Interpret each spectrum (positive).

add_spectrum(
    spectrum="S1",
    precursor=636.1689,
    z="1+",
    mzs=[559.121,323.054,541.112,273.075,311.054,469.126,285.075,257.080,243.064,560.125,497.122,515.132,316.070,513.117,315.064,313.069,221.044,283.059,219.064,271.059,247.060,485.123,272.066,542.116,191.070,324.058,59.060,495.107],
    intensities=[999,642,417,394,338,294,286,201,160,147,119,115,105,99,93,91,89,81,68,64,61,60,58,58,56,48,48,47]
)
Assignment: Tentative composition C32H30NO13+. Estimated probability 0.83. Eluted at 4.8 min.
Fragment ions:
191.070 C11H11O3+
219.064 C12H11O4+
221.044 C11H9O5+
243.064 C14H11O4+
247.060 C13H11O5+
257.080 C15H13O4+
271.059 C15H11O5+
273.075 C15H13O5+
283.059 C16H11O5+
285.075 C16H13O5+
311.054 C17H11O6+
313.069 C17H13O6+
315.064 C20H11O4+
323.054 C18H11O6+
469.126 C28H21O7+
485.123 C28H21O8+
495.107 C29H19O8+
497.122 C29H21O8+
513.117 C29H21O9+
515.132 C29H23O9+
541.112 C30H21O10+
559.121 C30H23O11+

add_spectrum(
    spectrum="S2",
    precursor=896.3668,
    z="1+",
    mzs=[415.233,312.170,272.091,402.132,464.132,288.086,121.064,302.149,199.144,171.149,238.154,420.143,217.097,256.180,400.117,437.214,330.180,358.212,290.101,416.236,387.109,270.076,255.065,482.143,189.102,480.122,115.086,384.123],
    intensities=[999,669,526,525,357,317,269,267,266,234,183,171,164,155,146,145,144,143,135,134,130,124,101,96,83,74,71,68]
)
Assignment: Fragments with one fitting formula: 171.149 C9H19N2O+, 121.064 C8H9O+, 115.086 C5H11N2O+. No confident formula. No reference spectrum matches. Eluted at 4.6 min.

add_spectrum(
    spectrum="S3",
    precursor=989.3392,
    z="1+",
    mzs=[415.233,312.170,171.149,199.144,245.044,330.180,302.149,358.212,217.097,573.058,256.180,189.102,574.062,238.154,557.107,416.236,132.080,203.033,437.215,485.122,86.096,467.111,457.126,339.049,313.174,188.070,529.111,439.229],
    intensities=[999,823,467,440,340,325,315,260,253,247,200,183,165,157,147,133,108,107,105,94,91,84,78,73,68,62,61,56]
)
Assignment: Fragments with one fitting formula: 171.149 C9H19N2O+, 132.080 C9H10N+, 86.096 C5H12N+. No confident formula. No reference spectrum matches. Eluted at 4.6 min.

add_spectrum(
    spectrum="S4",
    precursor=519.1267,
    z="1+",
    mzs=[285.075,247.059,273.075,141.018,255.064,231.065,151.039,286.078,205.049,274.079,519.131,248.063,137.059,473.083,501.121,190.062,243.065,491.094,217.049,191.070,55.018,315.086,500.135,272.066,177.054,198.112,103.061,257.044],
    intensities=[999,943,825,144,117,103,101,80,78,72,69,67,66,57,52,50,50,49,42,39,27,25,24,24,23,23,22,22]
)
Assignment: C28H23O10+; most likely C28H22O10 as [M+H]+. No structure assigned. Estimated probability 0.78. Eluted at 4.9 min.
Fragment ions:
137.059 C8H9O2+
141.018 C6H5O4+
151.039 C8H7O3+
205.049 C11H9O4+
217.049 C12H9O4+
231.065 C13H11O4+
243.065 C14H11O4+
247.059 C13H11O5+
255.064 C15H11O4+
273.075 C15H13O5+
285.075 C16H13O5+
519.131 C28H23O10+ precursor

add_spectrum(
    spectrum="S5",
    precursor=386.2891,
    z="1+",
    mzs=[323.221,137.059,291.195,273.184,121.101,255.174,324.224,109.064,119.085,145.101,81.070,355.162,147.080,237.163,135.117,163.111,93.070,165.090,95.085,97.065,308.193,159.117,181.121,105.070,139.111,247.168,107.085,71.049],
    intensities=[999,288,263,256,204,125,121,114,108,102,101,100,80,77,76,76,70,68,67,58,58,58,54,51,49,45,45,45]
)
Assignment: Tentative composition C21H40NO5+. Estimated probability 0.86. Eluted at 5.1 min.
Fragment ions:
71.049 C4H7O+
81.070 C6H9+
93.070 C7H9+
95.085 C7H11+
97.065 C6H9O+
105.070 C8H9+
107.085 C8H11+
109.064 C7H9O+
119.085 C9H11+
121.101 C9H13+
135.117 C10H15+
137.059 C8H9O2+
139.111 C9H15O+
145.101 C11H13+
147.080 C10H11O+
159.117 C12H15+
163.111 C11H15O+
165.090 C10H13O2+
181.121 C11H17O2+
255.174 C18H23O+
273.184 C18H25O2+
291.195 C18H27O3+
323.221 C19H31O4+
Candidates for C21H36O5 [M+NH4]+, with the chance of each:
Carboprost, CCCCCC(C)(O)C=CC1C(O)CC(O)C1CC=CCCCC(=O)O: 23%
Beta-Cortol, CC12CCC(O)CC1CCC1C2C(O)CC2(C)C1CCC2(O)C(O)CO: 3%
not listed: 74%

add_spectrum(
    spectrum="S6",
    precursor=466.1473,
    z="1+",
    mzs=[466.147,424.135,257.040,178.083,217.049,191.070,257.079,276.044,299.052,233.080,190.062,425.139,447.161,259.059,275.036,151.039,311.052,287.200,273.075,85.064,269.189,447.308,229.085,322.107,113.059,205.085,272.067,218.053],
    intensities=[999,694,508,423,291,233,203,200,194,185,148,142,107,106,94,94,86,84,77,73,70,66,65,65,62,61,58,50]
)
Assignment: Fragments with one fitting formula: 113.059 C6H9O2+, 85.064 C5H9O+. No confident formula. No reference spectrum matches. Eluted at 4.5 min.

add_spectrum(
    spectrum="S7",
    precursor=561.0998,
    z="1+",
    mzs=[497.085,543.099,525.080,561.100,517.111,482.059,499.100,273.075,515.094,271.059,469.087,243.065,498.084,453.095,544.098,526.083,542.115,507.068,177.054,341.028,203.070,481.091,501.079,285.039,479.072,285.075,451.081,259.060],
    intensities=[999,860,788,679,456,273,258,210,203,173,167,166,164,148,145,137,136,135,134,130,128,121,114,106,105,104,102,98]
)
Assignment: C29H21O12+; most likely C29H20O12 as [M+H]+. No structure assigned. Estimated probability 0.86. Eluted at 4.9 min.
Fragment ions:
177.054 C10H9O3+
203.070 C12H11O3+
243.065 C14H11O4+
259.060 C14H11O5+
271.059 C15H11O5+
273.075 C15H13O5+
285.039 C15H9O6+
285.075 C16H13O5+
341.028 C17H9O8+
451.081 C27H15O7+
453.095 C27H17O7+
481.091 C28H17O8+
497.085 C28H17O9+
499.100 C28H19O9+
501.079 C27H17O10+
507.068 C29H15O9+
517.111 C28H21O10+
525.080 C29H17O10+
544.098 C29H20O11+•
561.100 C29H21O12+ precursor

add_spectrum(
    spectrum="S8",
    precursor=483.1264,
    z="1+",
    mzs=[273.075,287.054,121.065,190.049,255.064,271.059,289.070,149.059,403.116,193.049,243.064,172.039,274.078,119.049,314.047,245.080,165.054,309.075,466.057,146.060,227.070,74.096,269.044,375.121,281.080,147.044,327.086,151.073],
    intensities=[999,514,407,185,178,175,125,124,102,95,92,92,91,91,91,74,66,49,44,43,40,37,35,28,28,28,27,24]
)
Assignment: Fragments with one fitting formula: 121.065 C8H9O+. Candidate ion formulas, none certain: C17H27N2O12S+ (97% of fragment height). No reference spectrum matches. Eluted at 5.0 min.

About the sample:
Source: Alternaria
Instrument: Q Exactive
Time: 3 weeks
Method: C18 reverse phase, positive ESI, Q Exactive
Extract: ethyl acetate
Material: fungal culture extract
Project: Chemical and Genetic Fungal Diversity
